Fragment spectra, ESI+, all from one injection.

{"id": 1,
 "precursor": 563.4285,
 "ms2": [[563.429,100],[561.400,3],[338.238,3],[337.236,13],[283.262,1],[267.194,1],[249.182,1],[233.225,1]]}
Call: C32H60NaO6+; most likely C32H60O6 as [M+Na]+. No structure assigned. This scan alone may not settle the call. Confidence 0.72. Retention time: 454 s.

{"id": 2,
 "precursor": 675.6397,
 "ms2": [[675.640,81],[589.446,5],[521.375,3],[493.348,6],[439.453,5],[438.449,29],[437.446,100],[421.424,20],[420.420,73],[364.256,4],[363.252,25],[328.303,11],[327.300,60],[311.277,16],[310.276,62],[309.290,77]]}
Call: Ranked ion formulas (unconfirmed): C43H83N2O3+ 0.65. Top candidate: [M+H]+ of C43H82N2O3. Under C43H83N2O3+: peaks explained: 437.446 C28H57N2O+, 420.420 C28H54NO+, 309.290 C19H37N2O+. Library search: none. Retention time: 471 s.

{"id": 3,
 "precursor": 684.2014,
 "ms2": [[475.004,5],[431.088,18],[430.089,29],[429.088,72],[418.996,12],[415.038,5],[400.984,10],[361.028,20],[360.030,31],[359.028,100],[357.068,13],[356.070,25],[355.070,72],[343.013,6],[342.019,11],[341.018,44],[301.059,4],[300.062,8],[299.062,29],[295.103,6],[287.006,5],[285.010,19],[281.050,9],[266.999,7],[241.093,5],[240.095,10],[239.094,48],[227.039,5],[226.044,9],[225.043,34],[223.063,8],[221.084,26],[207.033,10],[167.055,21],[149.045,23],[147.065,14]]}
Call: Reads as siloxane background ion. Confidence 0.95. Retention time: 483 s.

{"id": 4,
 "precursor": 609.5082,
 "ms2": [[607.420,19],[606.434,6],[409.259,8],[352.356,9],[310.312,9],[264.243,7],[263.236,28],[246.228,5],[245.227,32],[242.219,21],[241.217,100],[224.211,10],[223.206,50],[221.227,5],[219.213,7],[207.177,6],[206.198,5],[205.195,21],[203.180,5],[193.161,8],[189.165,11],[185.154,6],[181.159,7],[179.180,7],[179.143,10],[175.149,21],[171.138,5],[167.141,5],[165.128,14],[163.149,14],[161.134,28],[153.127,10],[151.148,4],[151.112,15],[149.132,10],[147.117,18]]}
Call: Ion formula C37H69O6+; adduct and structure open. Retention time: 423 s.

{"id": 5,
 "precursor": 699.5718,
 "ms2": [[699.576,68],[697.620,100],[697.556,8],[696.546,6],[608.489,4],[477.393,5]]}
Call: Reads as inorganic or metal-containing ion. Confidence 0.65. Retention time: 470 s.

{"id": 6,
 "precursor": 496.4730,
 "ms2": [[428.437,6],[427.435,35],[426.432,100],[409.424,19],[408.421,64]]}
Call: Best ion formula, uncertain: C31H62NO3+. This scan alone may not settle the call. Retention time: 454 s.

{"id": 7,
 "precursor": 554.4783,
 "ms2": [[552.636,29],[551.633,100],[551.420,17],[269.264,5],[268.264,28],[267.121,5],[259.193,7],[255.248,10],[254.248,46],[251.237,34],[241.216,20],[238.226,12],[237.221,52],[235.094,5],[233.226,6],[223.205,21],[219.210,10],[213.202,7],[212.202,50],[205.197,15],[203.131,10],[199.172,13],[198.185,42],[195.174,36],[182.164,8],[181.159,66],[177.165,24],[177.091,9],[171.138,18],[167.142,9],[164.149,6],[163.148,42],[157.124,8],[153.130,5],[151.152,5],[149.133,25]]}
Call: Best ion formula, uncertain: C33H64NO5+. Confidence 0.61. Retention time: 420 s.
Ranked candidates for C33H63NO5 [M+H]+: 2-(7-nonadecanoyloxydodecanoylamino)acetic acid, CCCCCCCCCCCCCCCCCCC(=O)OC(CCCCC)CCCCCC(=O)NCC(=O)O, p=5% | 2-(8-hexadecanoyloxypentadecanoylamino)acetic acid, CCCCCCCCCCCCCCCC(=O)OC(CCCCCCC)CCCCCCC(=O)NCC(=O)O, p=4% | 2-(7-octadecanoyloxytridecanoylamino)acetic acid, CCCCCCCCCCCCCCCCCC(=O)OC(CCCCCC)CCCCCC(=O)NCC(=O)O, p=4% | 2-(9-undecanoyloxyicosanoylamino)acetic acid, CCCCCCCCCCCC(CCCCCCCC(=O)NCC(=O)O)OC(=O)CCCCCCCCCC, p=4% | 2-(9-decanoyloxyhenicosanoylamino)acetic acid, CCCCCCCCCCCCC(CCCCCCCC(=O)NCC(=O)O)OC(=O)CCCCCCCCC, p=3% | something else, p=80%

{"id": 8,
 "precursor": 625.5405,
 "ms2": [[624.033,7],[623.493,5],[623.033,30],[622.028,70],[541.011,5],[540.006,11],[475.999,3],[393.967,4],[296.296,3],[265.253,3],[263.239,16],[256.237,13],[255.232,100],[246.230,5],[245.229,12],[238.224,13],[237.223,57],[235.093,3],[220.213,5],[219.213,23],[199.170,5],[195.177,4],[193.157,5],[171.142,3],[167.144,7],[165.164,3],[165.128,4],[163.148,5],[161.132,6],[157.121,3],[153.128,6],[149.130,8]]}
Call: Best ion formula, uncertain: C38H73O6+. Retention time: 458 s.

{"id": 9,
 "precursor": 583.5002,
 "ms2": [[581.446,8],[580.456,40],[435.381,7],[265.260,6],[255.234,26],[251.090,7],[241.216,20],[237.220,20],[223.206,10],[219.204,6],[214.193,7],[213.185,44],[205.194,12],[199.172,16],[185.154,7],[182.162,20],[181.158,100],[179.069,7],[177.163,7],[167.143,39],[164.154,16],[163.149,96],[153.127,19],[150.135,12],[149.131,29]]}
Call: By mass alone: 167.143 C11H19O+, 163.149 C12H19+. No formula scored well. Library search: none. Retention time: 458 s.

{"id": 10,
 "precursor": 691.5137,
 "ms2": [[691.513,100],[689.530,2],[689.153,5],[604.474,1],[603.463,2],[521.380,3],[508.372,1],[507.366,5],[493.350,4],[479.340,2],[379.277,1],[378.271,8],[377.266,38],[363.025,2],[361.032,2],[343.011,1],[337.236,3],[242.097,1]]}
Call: C39H72NaO8+; most likely C39H72O8 as [M+Na]+. No structure assigned. Confidence 0.74. Retention time: 484 s.

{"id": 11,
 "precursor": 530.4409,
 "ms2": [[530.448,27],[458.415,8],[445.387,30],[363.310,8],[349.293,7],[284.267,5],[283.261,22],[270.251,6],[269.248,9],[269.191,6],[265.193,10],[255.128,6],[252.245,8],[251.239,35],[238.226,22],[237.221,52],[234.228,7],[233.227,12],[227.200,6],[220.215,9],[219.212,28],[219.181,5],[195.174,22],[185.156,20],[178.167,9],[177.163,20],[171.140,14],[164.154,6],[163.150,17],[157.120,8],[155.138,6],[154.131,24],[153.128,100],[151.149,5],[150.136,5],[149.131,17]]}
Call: Best ion formula, uncertain: C30H60NO6+. Confidence 0.81. Retention time: 430 s.

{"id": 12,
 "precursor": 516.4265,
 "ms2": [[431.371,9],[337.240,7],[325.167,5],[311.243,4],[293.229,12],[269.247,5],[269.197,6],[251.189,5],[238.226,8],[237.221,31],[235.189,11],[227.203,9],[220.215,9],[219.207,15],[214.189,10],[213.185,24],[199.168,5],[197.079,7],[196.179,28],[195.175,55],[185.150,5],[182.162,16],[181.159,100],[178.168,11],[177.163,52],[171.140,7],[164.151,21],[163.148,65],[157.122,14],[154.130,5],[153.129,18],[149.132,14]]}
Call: Best ion formula, uncertain: C29H58NO6+. Confidence 0.80. Retention time: 415 s.

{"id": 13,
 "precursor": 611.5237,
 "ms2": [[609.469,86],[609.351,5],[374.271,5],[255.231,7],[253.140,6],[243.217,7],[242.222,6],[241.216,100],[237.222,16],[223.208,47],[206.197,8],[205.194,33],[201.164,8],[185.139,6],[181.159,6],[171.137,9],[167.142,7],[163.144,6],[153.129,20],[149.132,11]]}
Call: Best ion formula, uncertain: C37H71O6+. Confidence 0.61. Retention time: 444 s.

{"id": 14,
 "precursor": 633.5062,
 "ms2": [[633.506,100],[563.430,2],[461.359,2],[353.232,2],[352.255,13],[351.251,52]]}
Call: Best ion formula, uncertain: C37H70NaO6+. Confidence 0.79. Retention time: 443 s.

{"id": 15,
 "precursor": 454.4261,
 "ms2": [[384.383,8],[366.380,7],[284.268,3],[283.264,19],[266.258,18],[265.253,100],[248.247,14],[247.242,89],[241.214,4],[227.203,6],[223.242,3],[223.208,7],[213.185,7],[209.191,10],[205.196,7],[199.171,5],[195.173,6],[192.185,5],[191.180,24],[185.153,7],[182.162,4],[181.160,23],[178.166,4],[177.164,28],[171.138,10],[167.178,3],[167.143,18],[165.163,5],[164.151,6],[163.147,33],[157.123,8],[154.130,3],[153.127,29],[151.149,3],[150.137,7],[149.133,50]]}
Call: Best ion formula, uncertain: C28H56NO3+. Confidence 0.89. Retention time: 427 s.

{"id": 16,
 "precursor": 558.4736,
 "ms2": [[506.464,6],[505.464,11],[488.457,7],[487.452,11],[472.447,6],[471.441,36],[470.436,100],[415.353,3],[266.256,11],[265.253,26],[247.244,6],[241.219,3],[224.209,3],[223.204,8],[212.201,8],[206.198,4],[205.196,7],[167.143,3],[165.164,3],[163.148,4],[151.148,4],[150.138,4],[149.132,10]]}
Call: Best ion formula, uncertain: C32H64NO6+. Retention time: 424 s.

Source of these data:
Instrument: maXis
Material: synthetic acyl ester mixture with fatty acid C4:0
Run type: standard
Method: LC-MS/MS, maXis Q-ToF, positive mode
Dataset: Synthetic mixtures of acyl esters
Accession: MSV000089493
